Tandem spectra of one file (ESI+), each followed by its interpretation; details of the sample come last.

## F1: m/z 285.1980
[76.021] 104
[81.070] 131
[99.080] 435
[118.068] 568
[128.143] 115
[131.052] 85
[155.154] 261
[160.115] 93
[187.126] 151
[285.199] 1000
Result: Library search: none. Tentative formulas, best first: C15H29N2OS+ 0.58. Top candidate: [M+H]+ of C15H28N2OS. If C15H29N2OS+: assigned ions: 187.126 C9H19N2S+, 160.115 C8H18NS+, 155.154 C9H19N2+, 131.052 C6H11OS+, 128.143 C8H18N+, 118.068 C5H12NS+, 99.080 C6H11O+, 81.070 C6H9+, 76.021 C2H6NS+. It comes off at 10.6 min.

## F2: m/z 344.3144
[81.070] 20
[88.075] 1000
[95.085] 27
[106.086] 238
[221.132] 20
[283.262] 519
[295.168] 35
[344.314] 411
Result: Tentatively N,N-bis(2-hydroxyethyl)hexadecanamide, CCCCCCCCCCCCCCCC(=O)N(CCO)CCO or a related isomer (C20H41NO3, [M+H]+). Confidence 0.64. It comes off at 10.6 min.
Possible structures for C20H41NO3 [M+H]+ (probability): N,N-bis(2-hydroxyethyl)hexadecanamide, CCCCCCCCCCCCCCCC(=O)N(CCO)CCO 0.64; 2-(2-hydroxyethylamino)ethyl hexadecanoate, CCCCCCCCCCCCCCCC(=O)OCCNCCO (in silico) 0.04; none of these 0.32
Peak formulas, by exact mass: 88.075: C4H10NO+; 106.086: C4H12NO2+; 283.262: C18H35O2+ (C2H7NO lost); 344.314: C20H42NO3+ precursor

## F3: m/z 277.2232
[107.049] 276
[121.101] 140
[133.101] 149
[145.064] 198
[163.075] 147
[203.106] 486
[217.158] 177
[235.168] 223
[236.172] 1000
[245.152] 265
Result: Ion formula probably C15H30N2NaO+. This ion alone may not settle the call. Much of the strong signal is not assigned to this ion. It comes off at 10.3 min.

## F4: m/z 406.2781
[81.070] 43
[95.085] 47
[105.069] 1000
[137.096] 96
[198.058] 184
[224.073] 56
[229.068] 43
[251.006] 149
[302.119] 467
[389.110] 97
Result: Tentatively CCCCCCOC(=O)C(O)(CC(=O)OCCCC)CC(=O)OCCCC or a related isomer (C20H36O7, [M+NH4]+). This scan alone may not settle the call. Confidence 0.52. It comes off at 10.6 min.
Possible structures for C20H36O7 [M+NH4]+ (probability): CCCCCCOC(=O)C(O)(CC(=O)OCCCC)CC(=O)OCCCC 0.22; CCCCCCOC(=O)CC(O)(CC(=O)OCCCC)C(=O)OCCCC (in silico) 0.09; none of these 0.69
Peak formulas, by exact mass: 81.070: C6H9+; 95.085: C7H11+; 105.069: C8H9+; 137.096: C9H13O+

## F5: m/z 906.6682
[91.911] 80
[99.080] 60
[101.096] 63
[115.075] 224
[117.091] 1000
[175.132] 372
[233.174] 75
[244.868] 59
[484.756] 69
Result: [M+NH4]+ of C45H92O16, probably CC(O)COC(C)COC(C)COC(C)COC(C)COC(C)COC(C)COC(C)COC(C)COC(C)COC(C)COC(C)COC(C)COC(C)COC(C)CO. Confidence 0.76. It comes off at 10.5 min.
Possible structures for C45H92O16 [M+NH4]+ (probability): CC(O)COC(C)COC(C)COC(C)COC(C)COC(C)COC(C)COC(C)COC(C)COC(C)COC(C)COC(C)COC(C)COC(C)COC(C)CO 0.76; none of these 0.24
Peak formulas, by exact mass: 99.080: C6H11O+; 101.096: C6H13O+; 115.075: C6H11O2+; 117.091: C6H13O2+; 175.132: C9H19O3+; 233.174: C12H25O4+

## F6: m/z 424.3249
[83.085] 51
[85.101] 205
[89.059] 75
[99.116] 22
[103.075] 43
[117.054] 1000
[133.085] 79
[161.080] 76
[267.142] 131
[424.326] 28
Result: [M+NH4]+ of C21H42O7; probably CCCCCCCCCCOCCOCCOCCOCCOCC(=O)OC or a near isomer. Confidence 0.73. It comes off at 10.6 min.
Possible structures for C21H42O7 [M+NH4]+ (probability): CCCCCCCCCCOCCOCCOCCOCCOCC(=O)OC 0.73; none of these 0.27
Peak formulas, by exact mass: 83.085: C6H11+; 85.101: C6H13+; 89.059: C4H9O2+; 103.075: C5H11O2+; 117.054: C5H9O3+; 133.085: C6H13O3+; 161.080: C7H13O4+; 267.142: C11H23O7+ (C10H23N lost); 424.326: C21H46NO7+ precursor

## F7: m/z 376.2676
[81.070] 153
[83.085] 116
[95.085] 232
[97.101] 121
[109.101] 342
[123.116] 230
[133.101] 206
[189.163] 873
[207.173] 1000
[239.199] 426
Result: Likely formula C19H34O6 ([M+NH4]+, ion C19H38NO6+). Class: Fatty Acyls. Confidence 0.99. It comes off at 10.5 min.
Peak formulas, by exact mass: 81.070: C6H9+; 83.085: C6H11+; 95.085: C7H11+; 97.101: C7H13+; 109.101: C8H13+; 123.116: C9H15+; 133.101: C10H13+; 189.163: C14H21+ (C5H17NO6 lost); 239.199: C15H27O2+ (C4H11NO4 lost)

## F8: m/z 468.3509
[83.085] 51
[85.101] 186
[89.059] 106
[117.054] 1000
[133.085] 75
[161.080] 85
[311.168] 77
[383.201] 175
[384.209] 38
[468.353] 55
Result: [M+NH4]+ of C23H46O8; probably CCCCCCCCCCOCCOCCOCCOCCOCCOCC(=O)OC or a near isomer. Confidence 0.71. It comes off at 10.5 min.
Possible structures for C23H46O8 [M+NH4]+ (probability): CCCCCCCCCCOCCOCCOCCOCCOCCOCC(=O)OC 0.71; none of these 0.29
Peak formulas, by exact mass: 83.085: C6H11+; 85.101: C6H13+; 89.059: C4H9O2+; 117.054: C5H9O3+; 133.085: C6H13O3+; 161.080: C7H13O4+; 311.168: C13H27O8+ (C10H23N lost); 468.353: C23H50NO8+ precursor

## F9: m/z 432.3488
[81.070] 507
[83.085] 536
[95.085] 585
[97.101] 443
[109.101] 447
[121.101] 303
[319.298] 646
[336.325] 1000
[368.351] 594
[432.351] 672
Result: Ion formula probably C24H50NO3S+. Confidence 0.76. It comes off at 10.6 min.
Peak formulas, by exact mass: 81.070: C6H9+; 83.085: C6H11+; 95.085: C7H11+; 97.101: C7H13+; 109.101: C8H13+; 121.101: C9H13+; 319.298: C22H39O+ (C2H11NO2S lost); 336.325: C22H42NO+ (C2H8O2S lost); 368.351: C23H46NO2+ (CH4OS lost); 432.351: C24H50NO3S+ precursor

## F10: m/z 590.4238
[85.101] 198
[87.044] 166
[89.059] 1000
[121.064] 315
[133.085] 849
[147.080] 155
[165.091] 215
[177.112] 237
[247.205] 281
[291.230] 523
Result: Tentatively CCCCCCCCCc1ccc(OCCOCCOCCOCCOCCOCCOCCOCCO)cc1 or a related isomer (C31H56O9, [M+NH4]+). Confidence 0.52. It comes off at 10.7 min.
Possible structures for C31H56O9 [M+NH4]+ (probability): CCCCCCCCCc1ccc(OCCOCCOCCOCCOCCOCCOCCOCCO)cc1 0.30; CCCCCCC(C)(C)c1ccc(OCCOCCOCCOCCOCCOCCOCCOCCO)cc1 0.20; none of these 0.50
Peak formulas, by exact mass: 85.101: C6H13+; 87.044: C4H7O2+; 121.064: C8H9O+; 147.080: C10H11O+; 165.091: C10H13O2+; 247.205: C17H27O+; 291.230: C19H31O2+

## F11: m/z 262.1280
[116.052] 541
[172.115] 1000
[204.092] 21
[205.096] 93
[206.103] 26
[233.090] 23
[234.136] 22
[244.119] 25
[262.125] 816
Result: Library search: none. Tentative formulas, best first: C12H24NOS2+ 0.78. Top candidate: [M+H]+ of C12H23NOS2. If C12H24NOS2+: fragment formulas: 172.115 C9H18NS+, 116.052 C5H10NS+. It comes off at 10.4 min.

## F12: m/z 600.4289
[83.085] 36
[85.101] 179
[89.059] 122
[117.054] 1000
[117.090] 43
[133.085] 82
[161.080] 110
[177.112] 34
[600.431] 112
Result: Tentatively CCCCCCCCCCOCCOCCOCCOCCOCCOCCOCCOCCOCC(=O)OC or a related isomer (C29H58O11, [M+NH4]+). Confidence 0.65. It comes off at 10.5 min.
Possible structures for C29H58O11 [M+NH4]+ (probability): CCCCCCCCCCOCCOCCOCCOCCOCCOCCOCCOCCOCC(=O)OC 0.65; none of these 0.35
Peak formulas, by exact mass: 85.101: C6H13+; 89.059: C4H9O2+; 117.054: C5H9O3+; 117.090: C6H13O2+; 133.085: C6H13O3+; 161.080: C7H13O4+; 600.431: C29H62NO11+ precursor

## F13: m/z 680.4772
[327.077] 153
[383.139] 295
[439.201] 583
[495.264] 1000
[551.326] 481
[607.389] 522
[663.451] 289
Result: [M+NH4]+ of C42H63O4P, probably Tris(2,4-di-tert-butylphenyl)phosphate, CC(C)(C)c1ccc(OP(=O)(Oc2ccc(C(C)(C)C)cc2C(C)(C)C)Oc2ccc(C(C)(C)C)cc2C(C)(C)C)c(C(C)(C)C)c1. Class: Organic phosphoric acids and derivatives. Confidence 0.74. It comes off at 10.6 min.
Possible structures for C42H63O4P [M+NH4]+ (probability): Tris(2,4-di-tert-butylphenyl)phosphate, CC(C)(C)c1ccc(OP(=O)(Oc2ccc(C(C)(C)C)cc2C(C)(C)C)Oc2ccc(C(C)(C)C)cc2C(C)(C)C)c(C(C)(C)C)c1 0.74; none of these 0.26
Peak formulas, by exact mass: 327.077: C18H16O4P+; 383.139: C22H24O4P+; 439.201: C26H32O4P+; 495.264: C30H40O4P+ (C12H27N lost); 551.326: C34H48O4P+ (C8H19N lost); 607.389: C38H56O4P+ (C4H11N lost); 663.451: C42H64O4P+ (NH3 lost)

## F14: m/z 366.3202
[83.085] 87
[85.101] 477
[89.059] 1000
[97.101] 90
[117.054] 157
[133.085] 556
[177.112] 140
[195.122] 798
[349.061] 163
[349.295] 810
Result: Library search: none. No confident formula. Precursor loses NH3 to 349.295. Small ions: 133.085 C6H13O3+, 117.054 C5H9O3+, 97.101 C7H13+, 89.059 C4H9O2+, 85.101 C6H13+, 83.085 C6H11+. It comes off at 10.4 min.

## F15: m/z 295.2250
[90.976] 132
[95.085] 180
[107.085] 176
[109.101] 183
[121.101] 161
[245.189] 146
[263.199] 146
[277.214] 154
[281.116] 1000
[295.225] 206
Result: Ion formula probably C18H31O3+. Confidence 0.86. It comes off at 10.4 min.
Peak formulas, by exact mass: 95.085: C7H11+; 107.085: C8H11+ (C10H20O3 lost); 109.101: C8H13+ (C10H18O3 lost); 121.101: C9H13+ (C9H18O3 lost); 245.189: C17H25O+ (CH6O2 lost); 263.199: C17H27O2+ (CH4O lost); 277.214: C18H29O2+ (H2O lost); 295.225: C18H31O3+ precursor

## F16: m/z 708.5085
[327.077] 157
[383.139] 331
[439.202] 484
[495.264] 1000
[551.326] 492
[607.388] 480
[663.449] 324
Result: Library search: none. Tentative formulas, best first: C44H71NO4P+ 0.25. It comes off at 10.5 min.

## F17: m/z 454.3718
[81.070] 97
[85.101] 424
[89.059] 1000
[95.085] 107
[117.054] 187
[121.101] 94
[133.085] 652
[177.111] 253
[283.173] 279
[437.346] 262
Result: Tentatively CCCCCCCCCCCOCCOCCOCCOCCOCCOCCO or a related isomer (C23H48O7, [M+NH4]+). Class: Organooxygen compounds. Confidence 0.62. It comes off at 10.4 min.
Possible structures for C23H48O7 [M+NH4]+ (probability): CCCCCCCCCCCOCCOCCOCCOCCOCCOCCO 0.62; none of these 0.38
Peak formulas, by exact mass: 81.070: C6H9+; 85.101: C6H13+; 89.059: C4H9O2+; 95.085: C7H11+; 117.054: C5H9O3+; 121.101: C9H13+; 133.085: C6H13O3+; 177.111: C8H17O4+; 283.173: C12H27O7+ (C11H25N lost); 437.346: C23H49O7+ (NH3 lost)

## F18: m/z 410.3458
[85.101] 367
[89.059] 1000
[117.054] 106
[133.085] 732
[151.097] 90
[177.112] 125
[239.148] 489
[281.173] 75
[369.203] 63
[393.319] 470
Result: Tentatively 2-[2-[2-[2-(2-undecoxyethoxy)ethoxy]ethoxy]ethoxy]ethanol, CCCCCCCCCCCOCCOCCOCCOCCOCCO or a related isomer (C21H44O6, [M+NH4]+). Confidence 0.64. It comes off at 10.4 min.
Possible structures for C21H44O6 [M+NH4]+ (probability): 2-[2-[2-[2-(2-undecoxyethoxy)ethoxy]ethoxy]ethoxy]ethanol, CCCCCCCCCCCOCCOCCOCCOCCOCCO 0.64; CC(C)CCCCCCCCOCCOCCOCCOCCOCCO 0.05; none of these 0.31
Peak formulas, by exact mass: 85.101: C6H13+; 117.054: C5H9O3+; 151.097: C6H15O4+; 239.148: C10H23O6+ (C11H25N lost); 393.319: C21H45O6+ (NH3 lost)

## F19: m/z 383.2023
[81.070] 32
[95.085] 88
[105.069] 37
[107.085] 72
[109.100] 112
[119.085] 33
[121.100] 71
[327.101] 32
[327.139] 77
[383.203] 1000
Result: [M+Na]+ of C18H32O7, probably Tributyl citrate, CCCCOC(=O)CC(O)(CC(=O)OCCCC)C(=O)OCCCC. This scan alone may not settle the call. Confidence 0.73. It comes off at 10.5 min.
Possible structures for C18H32O7 [M+Na]+ (probability): Tributyl citrate, CCCCOC(=O)CC(O)(CC(=O)OCCCC)C(=O)OCCCC 0.73; tris(2-methylpropyl) 2-hydroxypropane-1,2,3-tricarboxylate, CC(C)COC(=O)CC(O)(CC(=O)OCC(C)C)C(=O)OCC(C)C 0.10; none of these 0.17
Peak formulas, by exact mass: 81.070: C6H9+; 95.085: C7H11+; 105.069: C8H9+; 107.085: C8H11+; 109.100: C8H13+; 119.085: C9H11+; 121.100: C9H13+; 383.203: C18H32NaO7+ precursor

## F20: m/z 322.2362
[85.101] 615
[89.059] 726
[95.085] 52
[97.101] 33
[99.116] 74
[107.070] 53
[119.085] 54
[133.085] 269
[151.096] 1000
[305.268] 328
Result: Ion formula probably C19H32NO3+. Confidence 0.61. It comes off at 10.4 min.
Peak formulas, by exact mass: 85.101: C6H13+; 95.085: C7H11+; 99.116: C7H15+; 107.070: C4H11O3+; 119.085: C9H11+

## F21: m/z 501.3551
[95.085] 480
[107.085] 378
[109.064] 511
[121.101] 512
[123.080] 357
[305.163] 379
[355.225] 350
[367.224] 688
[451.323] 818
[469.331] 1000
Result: The ion is C31H49O5+. Confidence 1.00. It comes off at 10.5 min.
Peak formulas, by exact mass: 95.085: C7H11+; 107.085: C8H11+; 109.064: C7H9O+; 121.101: C9H13+; 123.080: C8H11O+; 355.225: C23H31O3+ (C8H18O2 lost)

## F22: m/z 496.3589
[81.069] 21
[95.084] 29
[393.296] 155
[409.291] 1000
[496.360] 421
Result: Ion formula probably C26H51NNaO6+. This scan alone may not settle the call. Confidence 0.87. It comes off at 10.6 min.
Peak formulas, by exact mass: 393.296: C22H42NaO4+ (C4H9NO2 lost); 409.291: C22H42NaO5+ (C4H9NO lost); 496.360: C26H51NNaO6+ precursor

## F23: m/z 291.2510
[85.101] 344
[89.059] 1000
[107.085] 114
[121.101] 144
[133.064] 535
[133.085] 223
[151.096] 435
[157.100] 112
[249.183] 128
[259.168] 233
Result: Likely formula C16H34O4 ([M+H]+, ion C16H35O4+). This scan alone may not settle the call. Confidence 0.76. It comes off at 10.3 min.
Possible structures for C16H34O4 [M+H]+ (probability): 2-[2-(2-decoxyethoxy)ethoxy]ethanol, CCCCCCCCCCOCCOCCOCCO 0.30; 2-[2-[2-(8-methylnonoxy)ethoxy]ethoxy]ethanol, CC(C)CCCCCCCOCCOCCOCCO 0.11; 2-[2-[2-(7-methylnonoxy)ethoxy]ethoxy]ethanol, CCC(C)CCCCCCOCCOCCOCCO 0.05; 2-[2-[2-(3-methylnonoxy)ethoxy]ethoxy]ethanol, CCCCCCC(C)CCOCCOCCOCCO 0.04; none of these 0.50
Peak formulas, by exact mass: 85.101: C6H13+; 107.085: C8H11+ (C8H24O4 lost); 121.101: C9H13+ (C7H22O4 lost); 151.096: C6H15O4+ (C10H20 lost)

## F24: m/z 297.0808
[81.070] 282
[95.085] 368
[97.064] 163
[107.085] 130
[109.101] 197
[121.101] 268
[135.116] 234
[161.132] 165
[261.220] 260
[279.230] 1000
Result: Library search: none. No confident formula. Small ions: 97.064 C6H9O+, 95.085 C7H11+, 81.070 C6H9+. It comes off at 10.5 min.

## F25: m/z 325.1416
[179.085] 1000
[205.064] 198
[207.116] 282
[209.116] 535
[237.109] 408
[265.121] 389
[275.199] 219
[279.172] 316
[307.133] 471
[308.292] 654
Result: Likely formula C20H20O4 ([M+H]+, ion C20H21O4+). Confidence 0.89. It comes off at 10.3 min.
Peak formulas, by exact mass: 179.085: C14H11+ (C6H10O4 lost); 205.064: C15H9O+ (C5H12O3 lost); 207.116: C16H15+ (C4H6O4 lost); 209.116: C12H17O3+ (C8H4O lost); 265.121: C18H17O2+ (C2H4O2 lost)

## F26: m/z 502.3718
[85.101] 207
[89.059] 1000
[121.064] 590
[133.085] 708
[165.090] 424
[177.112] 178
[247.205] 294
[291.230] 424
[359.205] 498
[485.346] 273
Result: Tentatively CCCCCCCCCc1ccc(OCCOCCOCCOCCOCCOCCO)cc1 or a related isomer (C27H48O7, [M+NH4]+). Confidence 0.51. It comes off at 10.7 min.
Possible structures for C27H48O7 [M+NH4]+ (probability): CCCCCCC(C)(C)c1ccc(OCCOCCOCCOCCOCCOCCO)cc1 0.21; CCCCCCCCCc1ccc(OCCOCCOCCOCCOCCOCCO)cc1 0.14; none of these 0.65
Peak formulas, by exact mass: 85.101: C6H13+; 121.064: C8H9O+; 165.090: C10H13O2+; 247.205: C17H27O+; 359.205: C18H31O7+ (C9H21N lost); 485.346: C27H49O7+ (NH3 lost)

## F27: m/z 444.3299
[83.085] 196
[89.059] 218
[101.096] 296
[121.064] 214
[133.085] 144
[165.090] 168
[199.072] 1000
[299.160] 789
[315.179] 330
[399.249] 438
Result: Likely formula C24H42O6 ([M+NH4]+, ion C24H46NO6+). Much of the strong signal is not assigned to this ion. It comes off at 10.4 min.

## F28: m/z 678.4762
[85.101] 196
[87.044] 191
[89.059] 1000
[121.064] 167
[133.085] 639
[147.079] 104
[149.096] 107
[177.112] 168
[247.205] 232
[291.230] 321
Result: Tentatively CCCCCCCCCc1ccc(OCCOCCOCCOCCOCCOCCOCCOCCOCCOCCO)cc1 or a related isomer (C35H64O11, [M+NH4]+). Confidence 0.52. It comes off at 10.6 min.
Possible structures for C35H64O11 [M+NH4]+ (probability): CCCCCCCCCc1ccc(OCCOCCOCCOCCOCCOCCOCCOCCOCCOCCO)cc1 0.18; CCCCCCC(C)(C)c1ccc(OCCOCCOCCOCCOCCOCCOCCOCCOCCOCCO)cc1 0.14; CC(C)CC(C)CC(C)c1ccc(OCCOCCOCCOCCOCCOCCOCCOCCOCCOCCO)cc1 0.06; none of these 0.62
Peak formulas, by exact mass: 85.101: C6H13+; 87.044: C4H7O2+; 89.059: C4H9O2+; 121.064: C8H9O+; 133.085: C6H13O3+; 147.079: C10H11O+; 149.096: C10H13O+; 177.112: C8H17O4+; 247.205: C17H27O+; 291.230: C19H31O2+

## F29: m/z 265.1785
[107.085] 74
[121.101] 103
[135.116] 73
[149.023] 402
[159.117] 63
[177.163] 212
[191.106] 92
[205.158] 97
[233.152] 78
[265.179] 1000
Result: The ion is C16H25O3+. Confidence 0.99. It comes off at 10.3 min.
Peak formulas, by exact mass: 107.085: C8H11+ (C8H14O3 lost); 121.101: C9H13+ (C7H12O3 lost); 135.116: C10H15+ (C6H10O3 lost); 159.117: C12H15+ (C4H10O3 lost); 177.163: C13H21+ (C3H4O3 lost); 191.106: C12H15O2+ (C4H10O lost); 205.158: C14H21O+ (C2H4O2 lost); 233.152: C15H21O2+ (CH4O lost); 265.179: C16H25O3+ precursor

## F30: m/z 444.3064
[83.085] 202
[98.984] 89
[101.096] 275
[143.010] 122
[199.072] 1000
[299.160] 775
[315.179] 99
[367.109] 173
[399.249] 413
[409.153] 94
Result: Likely formula C20H43O7P ([M+NH4]+, ion C20H47NO7P+). Confidence 0.82. It comes off at 10.4 min.
Possible structures for C20H43O7P [M+NH4]+ (probability): CCCCCCOCCOP(=O)(OCCOCCCC)OCCOCCCC (in silico) 0.10; none of these 0.90
Peak formulas, by exact mass: 83.085: C6H11+; 98.984: H4O4P+; 101.096: C6H13O+; 143.010: C2H8O5P+; 199.072: C6H16O5P+; 299.160: C12H28O6P+ (C8H19NO lost); 399.249: C18H40O7P+ (C2H7N lost)

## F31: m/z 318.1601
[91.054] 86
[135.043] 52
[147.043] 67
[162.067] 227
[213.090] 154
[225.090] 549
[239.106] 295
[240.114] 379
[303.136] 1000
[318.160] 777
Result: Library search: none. Tentative formulas, best first: C17H21FN3O2+ 0.81; C18H25NO2P+ 0.11. Top candidate: [M+H]+ of C17H20FN3O2. If C17H21FN3O2+: fragments: 240.114 C11H15FN3O2+, 239.106 C16H15O2+, 225.090 C15H13O2+, 213.090 C14H13O2+, 162.067 C5H9FN3O2+, 147.043 C9H7O2+, 135.043 C8H7O2+, 91.054 C7H7+. Precursor loses C6H6 to 240.114. It comes off at 10.6 min.

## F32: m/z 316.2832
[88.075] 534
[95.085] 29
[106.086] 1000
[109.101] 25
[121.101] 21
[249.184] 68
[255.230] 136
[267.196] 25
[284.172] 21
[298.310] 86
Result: [M+H]+ of C18H37NO3; probably N,N-bis(2-hydroxyethyl)tetradecanamide, CCCCCCCCCCCCCC(=O)N(CCO)CCO or a near isomer. Confidence 0.72. It comes off at 10.4 min.
Possible structures for C18H37NO3 [M+H]+ (probability): N,N-bis(2-hydroxyethyl)tetradecanamide, CCCCCCCCCCCCCC(=O)N(CCO)CCO 0.72; none of these 0.28
Peak formulas, by exact mass: 88.075: C4H10NO+; 106.086: C4H12NO2+; 255.230: C16H31O2+ (C2H7NO lost)

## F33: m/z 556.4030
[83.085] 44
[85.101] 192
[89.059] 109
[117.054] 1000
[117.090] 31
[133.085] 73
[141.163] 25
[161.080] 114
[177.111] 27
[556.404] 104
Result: Tentatively CCCCCCCCCCOCCOCCOCCOCCOCCOCCOCCOCC(=O)OC or a related isomer (C27H54O10, [M+NH4]+). Confidence 0.60. It comes off at 10.5 min.
Possible structures for C27H54O10 [M+NH4]+ (probability): CCCCCCCCCCOCCOCCOCCOCCOCCOCCOCCOCC(=O)OC 0.60; none of these 0.40
Peak formulas, by exact mass: 83.085: C6H11+; 85.101: C6H13+; 89.059: C4H9O2+; 117.054: C5H9O3+; 133.085: C6H13O3+; 161.080: C7H13O4+; 556.404: C27H58NO10+ precursor

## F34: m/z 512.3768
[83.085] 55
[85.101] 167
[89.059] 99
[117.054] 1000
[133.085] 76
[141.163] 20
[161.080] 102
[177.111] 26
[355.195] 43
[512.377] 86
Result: [M+NH4]+ of C25H50O9; probably CCCCCCCCCCOCCOCCOCCOCCOCCOCCOCC(=O)OC or a near isomer. Class: Carboxylic acids and derivatives. Confidence 0.74. It comes off at 10.5 min.
Possible structures for C25H50O9 [M+NH4]+ (probability): CCCCCCCCCCOCCOCCOCCOCCOCCOCCOCC(=O)OC 0.74; none of these 0.26
Peak formulas, by exact mass: 83.085: C6H11+; 85.101: C6H13+; 89.059: C4H9O2+; 117.054: C5H9O3+; 133.085: C6H13O3+; 161.080: C7H13O4+; 355.195: C15H31O9+ (C10H23N lost); 512.377: C25H54NO9+ precursor

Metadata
Source given for the study: environmental samples
Instrument: Q Exactive
Study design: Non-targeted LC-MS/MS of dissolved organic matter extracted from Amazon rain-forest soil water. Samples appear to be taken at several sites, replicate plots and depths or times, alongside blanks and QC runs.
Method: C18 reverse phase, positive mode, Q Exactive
Extract: solid phase extraction (PPL), methanol
Material: soil dissolved organic matter
Data set: Soil DOM
